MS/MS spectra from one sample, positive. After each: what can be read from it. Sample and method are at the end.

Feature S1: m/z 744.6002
- 727.5855 = 188
- 726.5908 = 336 <C42H80NO8+ (loss of H2O)>
- 697.6797 = 158
- 697.6167 = 165
- 601.5063 = 208 <C35H69O7+>
- 600.5076 = 475 <C39H68O4+•>
- 599.5029 = 492 <C39H67O4+>
- 564.5378 = 436 <C36H70NO3+>
- 549.5333 = 178
- 548.5377 = 184 <C36H70NO2+>
- 546.5223 = 432 <C36H68NO2+>
- 534.5244 = 152 <C35H68NO2+>
- 444.3298 = 237 <C24H46NO6+>
- 431.9474 = 163
- 283.2815 = 150
- 265.2741 = 334
- 264.2679 = 999 <C18H34N+>
- 252.2684 = 396 <C17H34N+>
Call: Tentative composition C42H82NO9+. Likely class: Sphingolipids. Retention time: 12.1 min.

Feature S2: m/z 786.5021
- 786.5037 = 363 <C43H74NNaO8P+ (precursor)>
- 744.4637 = 114
- 743.4634 = 131 <C41H69NaO8P+ (loss of C2H5N)>
- 649.5154 = 135 <C41H70NaO4+>
- 646.4938 = 387
- 645.4854 = 280
- 623.4971 = 114
- 511.5629 = 169
- 370.3568 = 130
- 369.3666 = 123
- 312.1414 = 112
- 253.2133 = 118 <C14H30NaO2+>
- 185.0780 = 208
- 184.0717 = 999 <C9H12O4+•>
- 164.0074 = 194 <C2H8NNaO4P+>
- 120.9663 = 170
- 111.0825 = 118
- 86.0937 = 119
Call: Tentative composition C43H74NNaO8P+. This ion alone may not settle the call. Retention time: 12.3 min.

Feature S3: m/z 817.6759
- 817.6784 = 60 <C46H94N2O7P+ (precursor)>
- 815.8284 = 77
- 815.7034 = 64
- 814.7000 = 44
- 812.4933 = 49
- 738.5507 = 80
- 678.7588 = 55
- 675.6241 = 41
- 536.5745 = 177 <C36H74NO+>
- 522.5914 = 57
- 399.2060 = 56
- 267.2865 = 45
- 186.0783 = 46
- 185.0754 = 130
- 184.0729 = 999 <C5H15NO4P+>
- 111.1160 = 44 <C8H15+>
- 105.1121 = 44
- 104.1081 = 46
Call: Tentative composition C46H94N2O7P+. A better scan would help confirm this. Retention time: 12.4 min.

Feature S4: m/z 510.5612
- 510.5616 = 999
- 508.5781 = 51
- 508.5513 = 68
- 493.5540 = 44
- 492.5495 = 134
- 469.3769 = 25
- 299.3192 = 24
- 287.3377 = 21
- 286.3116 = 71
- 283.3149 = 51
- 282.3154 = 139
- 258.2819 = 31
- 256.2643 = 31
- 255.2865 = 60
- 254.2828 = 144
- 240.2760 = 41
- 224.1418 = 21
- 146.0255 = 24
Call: Tentative composition C34H72NO+. Retention time: 12.4 min.

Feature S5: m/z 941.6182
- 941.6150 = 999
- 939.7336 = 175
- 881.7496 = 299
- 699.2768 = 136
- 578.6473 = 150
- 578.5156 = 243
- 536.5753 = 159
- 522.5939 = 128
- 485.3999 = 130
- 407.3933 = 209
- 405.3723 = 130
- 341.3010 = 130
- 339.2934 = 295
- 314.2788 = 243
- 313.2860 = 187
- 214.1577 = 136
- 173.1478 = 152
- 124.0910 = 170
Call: Tentative composition C51H90O13P+. A better scan would help confirm this. Retention time: 12.5 min.

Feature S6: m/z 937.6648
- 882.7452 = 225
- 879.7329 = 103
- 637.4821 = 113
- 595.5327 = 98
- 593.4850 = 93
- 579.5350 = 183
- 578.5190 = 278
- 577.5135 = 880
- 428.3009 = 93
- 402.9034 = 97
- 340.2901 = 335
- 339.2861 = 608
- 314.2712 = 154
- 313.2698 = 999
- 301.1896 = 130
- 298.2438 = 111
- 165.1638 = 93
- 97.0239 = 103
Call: Tentative composition C52H94N2O10P+. Retention time: 12.6 min.

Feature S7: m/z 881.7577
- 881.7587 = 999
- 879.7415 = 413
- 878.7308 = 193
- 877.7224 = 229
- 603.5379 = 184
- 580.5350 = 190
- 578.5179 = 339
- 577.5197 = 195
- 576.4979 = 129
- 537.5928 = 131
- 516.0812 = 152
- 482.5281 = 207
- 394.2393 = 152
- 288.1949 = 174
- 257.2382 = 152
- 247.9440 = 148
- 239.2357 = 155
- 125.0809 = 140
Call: Ion formula C55H102NaO6+; adduct and structure open. This ion alone may not settle the call. Retention time: 12.6 min.

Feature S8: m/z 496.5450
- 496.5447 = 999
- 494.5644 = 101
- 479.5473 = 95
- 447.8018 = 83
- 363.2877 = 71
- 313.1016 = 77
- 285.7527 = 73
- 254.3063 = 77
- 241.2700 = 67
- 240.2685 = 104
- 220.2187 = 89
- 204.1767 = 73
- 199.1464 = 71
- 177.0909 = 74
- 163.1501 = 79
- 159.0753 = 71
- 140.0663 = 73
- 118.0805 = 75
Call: Tentative composition C33H70NO+. Retention time: 12.8 min.

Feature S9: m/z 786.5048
- 786.5059 = 376 <C43H74NNaO8P+ (precursor)>
- 744.4787 = 122
- 743.4616 = 227 <C41H69NaO8P+ (loss of C2H5N)>
- 687.6187 = 108
- 663.5135 = 117
- 663.4804 = 119
- 647.4898 = 185
- 646.4930 = 199
- 645.4900 = 250
- 623.4998 = 238
- 487.4568 = 105
- 437.4479 = 120
- 286.3214 = 102
- 247.1650 = 119 <C14H24NaO2+>
- 184.0727 = 999
- 164.0110 = 184
- 146.0026 = 146
- 125.0008 = 107
Call: Tentative composition C43H74NNaO8P+. Retention time: 12.8 min.

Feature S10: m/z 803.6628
- 803.6650 = 99 <C45H92N2O7P+ (precursor)>
- 800.8203 = 55
- 709.5963 = 81
- 689.6466 = 75
- 661.6161 = 145
- 659.6086 = 57
- 522.5953 = 51 <C36H76N+>
- 400.2364 = 56
- 271.0769 = 92
- 265.1802 = 82 <C16H25O3+>
- 264.2699 = 75 <C18H34N+>
- 184.1009 = 146
- 184.0723 = 999 <C5H15NO4P+>
- 180.1834 = 55
- 125.0139 = 57
- 123.1186 = 58
- 104.1011 = 56
- 99.0753 = 60
Call: Tentatively the lipid SM 40:1;O3 (C45H91N2O7P, [M+H]+). Retention time: 13.1 min.

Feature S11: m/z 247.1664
- 189.0772 = 109
- 188.0843 = 139
- 173.0431 = 80
- 164.1137 = 75
- 161.0469 = 75
- 150.1409 = 81
- 149.0970 = 166
- 148.0854 = 154
- 137.9779 = 74
- 135.0446 = 74
- 125.0874 = 112
- 124.0867 = 999 <C6H10N3+>
- 110.0670 = 87
- 107.0576 = 129
- 106.0602 = 80
- 105.0737 = 91
- 80.0453 = 137
- 79.0524 = 74
Call: Tentative composition C12H19N6+. A better scan would help confirm this. Retention time: 13.2 min.

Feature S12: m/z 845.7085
- 845.7126 = 113 <C48H98N2O7P+ (precursor)>
- 842.8475 = 49
- 780.5676 = 47
- 676.3427 = 41
- 661.5905 = 138 <C39H82O5P+>
- 424.9106 = 48
- 309.2051 = 50 <C18H29O4+>
- 309.1492 = 52
- 305.3200 = 44 <C22H41+>
- 226.9593 = 41
- 216.9267 = 47
- 204.0909 = 52
- 186.0753 = 79
- 185.0742 = 101
- 184.0727 = 999 <C5H15NO4P+>
- 106.0517 = 48
- 86.0977 = 62
- 55.9375 = 44
Call: Tentative composition C48H98N2O7P+. Retention time: 13.2 min.

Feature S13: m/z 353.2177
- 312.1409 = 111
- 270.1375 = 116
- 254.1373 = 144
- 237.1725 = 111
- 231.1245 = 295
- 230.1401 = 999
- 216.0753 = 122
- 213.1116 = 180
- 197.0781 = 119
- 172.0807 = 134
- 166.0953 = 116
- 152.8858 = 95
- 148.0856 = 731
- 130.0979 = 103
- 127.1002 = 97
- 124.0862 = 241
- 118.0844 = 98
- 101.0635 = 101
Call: By mass alone: 124.0862 C6H10N3+. Retention time: 13.2 min.

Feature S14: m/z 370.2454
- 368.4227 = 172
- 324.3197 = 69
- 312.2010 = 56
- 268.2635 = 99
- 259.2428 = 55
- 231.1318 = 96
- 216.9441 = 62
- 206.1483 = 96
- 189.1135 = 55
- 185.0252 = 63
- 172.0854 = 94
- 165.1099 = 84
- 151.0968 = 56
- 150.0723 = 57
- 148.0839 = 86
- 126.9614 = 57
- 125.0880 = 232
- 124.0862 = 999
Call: By mass alone: 124.0862 C6H10N3+. Retention time: 13.4 min.

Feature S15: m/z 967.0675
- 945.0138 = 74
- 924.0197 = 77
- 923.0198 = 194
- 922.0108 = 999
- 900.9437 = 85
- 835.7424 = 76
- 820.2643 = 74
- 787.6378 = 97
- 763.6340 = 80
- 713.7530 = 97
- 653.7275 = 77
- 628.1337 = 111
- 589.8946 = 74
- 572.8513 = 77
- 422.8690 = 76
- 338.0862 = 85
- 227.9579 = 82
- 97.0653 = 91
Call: Mass differences fit C2H7N to 922.0108. By mass alone: 97.0653 C6H9O+. Retention time: 13.8 min.

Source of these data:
Organism listed for the study: Pseudomonas aeruginosa group
Mass spectrometer: maXis
Material: sputum culture in artificial CF medium
Setting: pH 8.5
Title: WinCF pH Experiments
